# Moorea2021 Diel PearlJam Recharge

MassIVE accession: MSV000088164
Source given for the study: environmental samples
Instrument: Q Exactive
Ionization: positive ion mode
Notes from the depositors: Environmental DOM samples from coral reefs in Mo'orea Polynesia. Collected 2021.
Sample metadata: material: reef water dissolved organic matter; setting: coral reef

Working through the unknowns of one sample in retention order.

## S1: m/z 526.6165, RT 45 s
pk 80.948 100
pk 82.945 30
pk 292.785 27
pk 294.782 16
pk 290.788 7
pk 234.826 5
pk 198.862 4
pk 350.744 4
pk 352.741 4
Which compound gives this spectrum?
Likely inorganic or metal-containing ion.

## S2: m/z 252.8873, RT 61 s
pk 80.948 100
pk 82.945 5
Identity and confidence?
Likely inorganic or metal-containing ion.

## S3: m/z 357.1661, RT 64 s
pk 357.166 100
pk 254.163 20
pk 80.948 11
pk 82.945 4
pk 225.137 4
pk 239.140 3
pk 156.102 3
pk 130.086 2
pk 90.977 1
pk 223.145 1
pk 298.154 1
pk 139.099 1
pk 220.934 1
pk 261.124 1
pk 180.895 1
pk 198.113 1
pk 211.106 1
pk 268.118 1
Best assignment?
Low-mass fragments fit 156.102 C8H14NO2+, 130.086 C6H12NO2+. No confident formula. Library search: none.

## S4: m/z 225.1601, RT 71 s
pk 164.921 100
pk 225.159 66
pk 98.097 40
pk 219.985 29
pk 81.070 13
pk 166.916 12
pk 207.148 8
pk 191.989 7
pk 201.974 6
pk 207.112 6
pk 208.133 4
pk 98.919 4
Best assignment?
Best ion formula, uncertain: C12H21N2O2+.

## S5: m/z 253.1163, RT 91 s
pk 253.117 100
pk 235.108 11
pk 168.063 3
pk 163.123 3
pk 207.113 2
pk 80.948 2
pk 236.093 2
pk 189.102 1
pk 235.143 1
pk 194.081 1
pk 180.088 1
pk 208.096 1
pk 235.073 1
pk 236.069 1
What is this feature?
Ion C10H18N2NaO4+, likely [M+Na]+ of C10H18N2O4; structure open.

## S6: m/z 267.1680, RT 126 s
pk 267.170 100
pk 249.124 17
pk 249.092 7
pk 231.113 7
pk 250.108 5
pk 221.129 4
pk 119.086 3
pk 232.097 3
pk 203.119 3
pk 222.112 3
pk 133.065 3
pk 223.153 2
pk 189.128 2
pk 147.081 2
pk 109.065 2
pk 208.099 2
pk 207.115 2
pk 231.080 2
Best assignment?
No confident formula. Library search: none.

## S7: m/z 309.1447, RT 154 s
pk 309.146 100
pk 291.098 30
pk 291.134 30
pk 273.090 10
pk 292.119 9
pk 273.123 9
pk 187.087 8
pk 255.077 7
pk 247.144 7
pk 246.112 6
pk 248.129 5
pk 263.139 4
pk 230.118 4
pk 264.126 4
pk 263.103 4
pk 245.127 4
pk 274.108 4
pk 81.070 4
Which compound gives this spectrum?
The ion is C15H21N2O5+.
Annotated peaks: 309.146: precursor; 292.119: C15H18NO5+ (NH3 lost); 291.134: C15H19N2O4+ (H2O lost); 274.108: C15H16NO4+ (H2O + NH3 lost); 273.123: C15H17N2O3+ (2 H2O lost); 263.139: C14H19N2O3+ (CH2O2 lost); 263.103: C13H15N2O4+ (C2H6O lost); 248.129: C14H18NO3+ (CH3NO2 lost); 247.144: C14H19N2O2+ (CH2O3 lost); 246.112: C14H16NO3+ (CH5NO2 lost); 230.118: C14H16NO2+ (CH5NO3 lost); 187.087: C11H11N2O+ (C4H10O4 lost); 81.070: C6H9+

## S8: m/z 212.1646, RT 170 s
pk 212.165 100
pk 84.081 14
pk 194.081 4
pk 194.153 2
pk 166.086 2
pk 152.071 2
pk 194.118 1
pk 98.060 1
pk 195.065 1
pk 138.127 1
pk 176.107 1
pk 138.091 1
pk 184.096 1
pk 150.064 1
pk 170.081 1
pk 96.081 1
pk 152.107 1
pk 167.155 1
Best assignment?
Ion C12H22NO2+, likely [M+H]+ of C12H21NO2; structure open.
Annotated peaks: 212.165: precursor; 194.153: C12H20NO+ (H2O lost); 152.107: C9H14NO+ (C3H8O lost); 138.127: C9H16N+ (C3H6O2 lost); 138.091: C8H12NO+ (C4H10O lost); 98.060: C5H8NO+ (C7H14O lost); 96.081: C6H10N+ (C6H12O2 lost); 84.081: C5H10N+ (C7H12O2 lost)

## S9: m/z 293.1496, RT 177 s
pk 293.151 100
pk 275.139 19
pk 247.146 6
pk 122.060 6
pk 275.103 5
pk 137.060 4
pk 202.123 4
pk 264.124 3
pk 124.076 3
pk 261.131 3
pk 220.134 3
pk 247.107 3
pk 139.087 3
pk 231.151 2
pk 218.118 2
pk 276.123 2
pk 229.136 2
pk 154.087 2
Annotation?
Ion C15H21N2O4+, likely [M+H]+ of C15H20N2O4; structure open.
Annotated peaks: 293.151: precursor; 276.123: C15H18NO4+ (NH3 lost); 275.139: C15H19N2O3+ (H2O lost); 264.124: C14H18NO4+ (CH3N lost); 247.107: C13H15N2O3+ (C2H6O lost); 220.134: C13H18NO2+ (C2H3NO2 lost); 218.118: C13H16NO2+ (C2H5NO2 lost); 202.123: C13H16NO+ (C2H5NO3 lost); 154.087: C8H12NO2+ (C7H9NO2 lost); 139.087: C7H11N2O+ (C8H10O3 lost); 137.060: C8H9O2+ (C7H12N2O2 lost); 124.076: C7H10NO+ (C8H11NO3 lost); 122.060: C7H8NO+ (C8H13NO3 lost)

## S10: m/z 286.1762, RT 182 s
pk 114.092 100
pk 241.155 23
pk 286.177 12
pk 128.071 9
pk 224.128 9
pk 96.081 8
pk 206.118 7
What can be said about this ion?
Best ion formula, uncertain: C13H24N3O4+. This ion alone may not settle the call.
Annotated peaks: 286.177: precursor; 241.155: C12H21N2O3+ (CH3NO lost); 224.128: C12H18NO3+ (CH6N2O lost); 206.118: C12H16NO2+ (CH8N2O2 lost); 128.071: C6H10NO2+ (C7H14N2O2 lost); 114.092: C6H12NO+ (C7H12N2O3 lost); 96.081: C6H10N+ (C7H14N2O4 lost)

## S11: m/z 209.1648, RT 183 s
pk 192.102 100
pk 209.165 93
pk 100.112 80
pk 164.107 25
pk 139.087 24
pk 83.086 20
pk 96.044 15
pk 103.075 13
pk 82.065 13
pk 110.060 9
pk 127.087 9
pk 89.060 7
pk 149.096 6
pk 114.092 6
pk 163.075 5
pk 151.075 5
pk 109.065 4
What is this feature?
Best ion formula, uncertain: C12H21N2O+.
Annotated peaks: 209.165: precursor; 164.107: C10H14NO+ (C2H7N lost); 149.096: C10H13O+ (C2H8N2 lost); 139.087: C7H11N2O+ (C5H10 lost); 127.087: C6H11N2O+ (C6H10 lost); 114.092: C6H12NO+ (C6H9N lost); 110.060: C6H8NO+ (C6H13N lost); 109.065: C7H9O+ (C5H12N2 lost); 100.112: C6H14N+ (C6H7NO lost); 96.044: C5H6NO+ (C7H15N lost); 83.086: C6H11+ (C6H10N2O lost); 82.065: C5H8N+ (C7H13NO lost)

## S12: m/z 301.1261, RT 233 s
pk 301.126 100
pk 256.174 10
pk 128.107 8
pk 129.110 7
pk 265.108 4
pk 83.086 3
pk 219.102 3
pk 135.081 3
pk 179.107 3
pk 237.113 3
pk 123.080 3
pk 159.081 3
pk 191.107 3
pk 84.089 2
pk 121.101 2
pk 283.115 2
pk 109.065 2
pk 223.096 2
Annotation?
Ion C12H22NaO7+, likely [M+Na]+ of C12H22O7; structure open. This ion alone may not settle the call.
Annotated peaks: 301.126: precursor; 283.115: C12H20NaO6+ (H2O lost); 179.107: C11H15O2+ (CH7NaO5 lost); 159.081: C11H11O+ (CH11NaO6 lost); 135.081: C9H11O+ (C3H11NaO6 lost); 123.080: C8H11O+ (C4H11NaO6 lost); 121.101: C9H13+ (C3H9NaO7 lost); 109.065: C7H9O+ (C5H13NaO6 lost); 83.086: C6H11+

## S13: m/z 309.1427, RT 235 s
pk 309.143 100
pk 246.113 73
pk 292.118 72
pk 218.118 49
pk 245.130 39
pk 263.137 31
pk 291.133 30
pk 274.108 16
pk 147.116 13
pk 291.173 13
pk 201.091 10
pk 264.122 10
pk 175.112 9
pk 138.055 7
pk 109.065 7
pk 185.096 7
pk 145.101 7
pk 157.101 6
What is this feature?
Best ion formula, uncertain: C13H22N2NaO5+. This ion alone may not settle the call.

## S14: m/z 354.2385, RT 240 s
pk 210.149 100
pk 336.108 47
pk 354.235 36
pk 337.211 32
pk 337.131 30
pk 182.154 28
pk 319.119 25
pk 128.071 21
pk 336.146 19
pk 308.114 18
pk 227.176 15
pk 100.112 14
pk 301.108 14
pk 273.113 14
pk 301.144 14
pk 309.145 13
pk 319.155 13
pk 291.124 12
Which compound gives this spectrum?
Ion C18H32N3O4+, likely [M+H]+ of C18H31N3O4; structure open. A better scan would help confirm this.
Annotated peaks: 337.211: C18H29N2O4+ (NH3 lost); 227.176: C12H23N2O2+ (C6H9NO2 lost); 210.149: C12H20NO2+ (C6H12N2O2 lost); 182.154: C11H20NO+ (C7H12N2O3 lost); 128.071: C6H10NO2+; 100.112: C6H14N+

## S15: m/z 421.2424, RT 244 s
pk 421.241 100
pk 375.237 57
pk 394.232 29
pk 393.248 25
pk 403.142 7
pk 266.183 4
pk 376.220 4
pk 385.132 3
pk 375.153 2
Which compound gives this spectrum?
Ion C19H34N4NaO5+, likely [M+Na]+ of C19H34N4O5; structure open. This ion alone may not settle the call.
Annotated peaks: 421.241: precursor; 394.232: C18H33N3NaO5+ (HCN lost); 393.248: C18H34N4NaO4+ (CO lost); 376.220: C18H31N3NaO4+ (CH3NO lost); 375.237: C18H32N4NaO3+ (CH2O2 lost); 266.183: C12H25N3NaO2+ (C7H9NO3 lost)

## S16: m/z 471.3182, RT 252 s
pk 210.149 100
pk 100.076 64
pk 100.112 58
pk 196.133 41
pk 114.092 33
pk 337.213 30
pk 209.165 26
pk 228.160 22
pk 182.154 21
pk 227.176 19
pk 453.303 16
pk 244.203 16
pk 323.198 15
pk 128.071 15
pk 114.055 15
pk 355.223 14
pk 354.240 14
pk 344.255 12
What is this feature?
Ion C23H43N4O6+, likely [M+H]+ of C23H42N4O6; structure open.
Annotated peaks: 355.223: C18H31N2O5+ (C5H12N2O lost); 354.240: C18H32N3O4+ (C5H11NO2 lost); 344.255: C17H34N3O4+ (C6H9NO2 lost); 337.213: C18H29N2O4+ (C5H14N2O2 lost); 323.198: C17H27N2O4+ (C6H16N2O2 lost); 244.203: C12H26N3O2+; 228.160: C12H22NO3+; 227.176: C12H23N2O2+; 210.149: C12H20NO2+; 209.165: C12H21N2O+; 196.133: C11H18NO2+; 182.154: C11H20NO+; 128.071: C6H10NO2+; 114.092: C6H12NO+; 114.055: C5H8NO2+; 100.112: C6H14N+; 100.076: C5H10NO+

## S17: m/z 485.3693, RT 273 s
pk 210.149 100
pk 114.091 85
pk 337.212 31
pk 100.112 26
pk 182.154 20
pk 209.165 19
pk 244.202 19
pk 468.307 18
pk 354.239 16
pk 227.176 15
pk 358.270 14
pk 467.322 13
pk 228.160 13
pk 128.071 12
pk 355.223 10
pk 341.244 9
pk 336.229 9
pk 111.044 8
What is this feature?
Ion C25H49N4O5+, likely [M+H]+ of C25H48N4O5; structure open. Class: Carboxylic acids and derivatives. A better scan would help confirm this.
Annotated peaks: 358.270: C18H36N3O4+ (C7H13NO lost); 355.223: C18H31N2O5+ (C7H18N2 lost); 354.239: C18H32N3O4+ (C7H17NO lost); 341.244: C18H33N2O4+ (C7H16N2O lost); 244.202: C12H26N3O2+; 228.160: C12H22NO3+; 227.176: C12H23N2O2+; 210.149: C12H20NO2+; 209.165: C12H21N2O+; 182.154: C11H20NO+; 128.071: C6H10NO2+; 114.091: C6H12NO+; 111.044: C6H7O2+; 100.112: C6H14N+

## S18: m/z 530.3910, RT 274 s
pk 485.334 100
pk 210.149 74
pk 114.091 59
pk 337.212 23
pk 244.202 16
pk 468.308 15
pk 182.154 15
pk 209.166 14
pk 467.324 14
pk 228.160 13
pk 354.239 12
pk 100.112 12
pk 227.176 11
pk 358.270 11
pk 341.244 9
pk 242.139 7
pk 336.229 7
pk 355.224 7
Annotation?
Losses from the precursor: C2H7N to 485.334. Low-mass fragments fit 114.091 C6H12NO+, 100.112 C6H14N+. No confident formula. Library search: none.

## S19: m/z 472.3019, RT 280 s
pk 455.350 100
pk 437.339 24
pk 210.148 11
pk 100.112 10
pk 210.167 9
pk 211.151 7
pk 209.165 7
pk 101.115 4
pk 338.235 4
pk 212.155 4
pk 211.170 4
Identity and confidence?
Best ion formula, uncertain: C23H42N3O7+. A better scan would help confirm this. Much of the strong signal is not assigned to this ion.

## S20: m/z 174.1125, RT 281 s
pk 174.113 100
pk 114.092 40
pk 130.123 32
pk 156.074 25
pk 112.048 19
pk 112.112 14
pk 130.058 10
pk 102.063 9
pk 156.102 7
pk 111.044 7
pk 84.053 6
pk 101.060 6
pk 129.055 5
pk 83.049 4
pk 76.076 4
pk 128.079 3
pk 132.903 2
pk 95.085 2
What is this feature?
The ion is C8H16NO3+. A better scan would help confirm this.
Annotated peaks: 174.113: precursor; 156.102: C8H14NO2+ (H2O lost); 130.123: C7H16NO+ (CO2 lost); 129.055: C6H9O3+ (C2H7N lost); 114.092: C6H12NO+ (C2H4O2 lost); 112.112: C7H14N+ (CH2O3 lost); 111.044: C6H7O2+ (C2H9NO lost); 101.060: C5H9O2+ (C3H7NO lost); 95.085: C7H11+ (CH5NO3 lost); 83.049: C5H7O+ (C3H9NO2 lost); 76.076: C3H10NO+ (C5H6O2 lost)

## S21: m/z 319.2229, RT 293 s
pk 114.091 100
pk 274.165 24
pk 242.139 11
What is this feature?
Best ion formula, uncertain: C15H31N2O5+.
Annotated peaks: 274.165: C13H24NO5+ (C2H7N lost); 242.139: C12H20NO4+ (C3H11NO lost); 114.091: C6H12NO+

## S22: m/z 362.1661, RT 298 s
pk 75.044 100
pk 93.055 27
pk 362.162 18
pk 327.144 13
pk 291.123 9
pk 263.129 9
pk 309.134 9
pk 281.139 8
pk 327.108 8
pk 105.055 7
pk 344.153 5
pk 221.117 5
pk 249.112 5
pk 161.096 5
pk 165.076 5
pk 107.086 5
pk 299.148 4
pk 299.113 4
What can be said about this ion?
Ion C12H28NO11+, likely [M+NH4]+ of C12H24O11; structure open.
Annotated peaks: 362.162: precursor; 165.076: C6H13O5+ (C6H15NO6 lost); 161.096: C11H13O+; 107.086: C8H11+; 105.055: C4H9O3+; 93.055: C3H9O3+; 75.044: C3H7O2+

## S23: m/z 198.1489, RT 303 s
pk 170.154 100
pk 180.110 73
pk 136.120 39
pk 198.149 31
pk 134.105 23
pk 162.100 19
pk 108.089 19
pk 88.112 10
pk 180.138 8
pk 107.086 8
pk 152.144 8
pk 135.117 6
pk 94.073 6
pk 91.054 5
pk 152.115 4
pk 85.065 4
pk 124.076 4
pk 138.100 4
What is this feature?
The ion is C11H20NO2+.

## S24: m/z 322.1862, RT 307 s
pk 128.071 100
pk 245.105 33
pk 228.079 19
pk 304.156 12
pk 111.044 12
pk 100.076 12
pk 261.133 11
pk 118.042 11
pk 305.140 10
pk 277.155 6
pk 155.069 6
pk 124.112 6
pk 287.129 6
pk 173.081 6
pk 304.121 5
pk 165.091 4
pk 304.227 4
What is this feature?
The ion is C14H28NO7+. A better scan would help confirm this.
Annotated peaks: 261.133: C12H21O6+ (C2H7NO lost); 173.081: C8H13O4+ (C6H15NO3 lost); 165.091: C10H13O2+ (C4H15NO5 lost); 155.069: C8H11O3+ (C6H17NO4 lost); 118.042: C8H6O+•; 111.044: C6H7O2+

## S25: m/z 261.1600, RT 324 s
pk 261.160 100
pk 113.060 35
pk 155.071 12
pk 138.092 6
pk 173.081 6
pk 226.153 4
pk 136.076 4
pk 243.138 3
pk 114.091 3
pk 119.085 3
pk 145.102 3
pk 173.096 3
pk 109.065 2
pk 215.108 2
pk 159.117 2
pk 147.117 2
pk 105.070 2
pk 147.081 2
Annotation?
Best ion formula, uncertain: C15H21N2O2+. This spectrum alone may not be enough to confirm it.
Ranked candidates for C15H21N2O2 [M]+: COC(=O)C(Cc1c[nH]c2ccccc12)[N+](C)(C)C: 38%; something else: 62%
Annotated peaks: 261.160: precursor; 215.108: C14H15O2+ (CH6N2 lost); 173.096: C12H13O+ (C3H8N2O lost); 159.117: C12H15+ (C3H6N2O2 lost); 147.117: C11H15+ (C4H6N2O2 lost); 147.081: C10H11O+ (C5H10N2O lost); 145.102: C11H13+ (C4H8N2O2 lost); 138.092: C8H12NO+ (C7H9NO lost); 136.076: C8H10NO+ (C7H11NO lost); 119.085: C9H11+ (C6H10N2O2 lost); 114.091: C6H12NO+ (C9H9NO lost); 113.060: C6H9O2+ (C9H12N2 lost); 109.065: C7H9O+ (C8H12N2O lost); 105.070: C8H9+ (C7H12N2O2 lost)
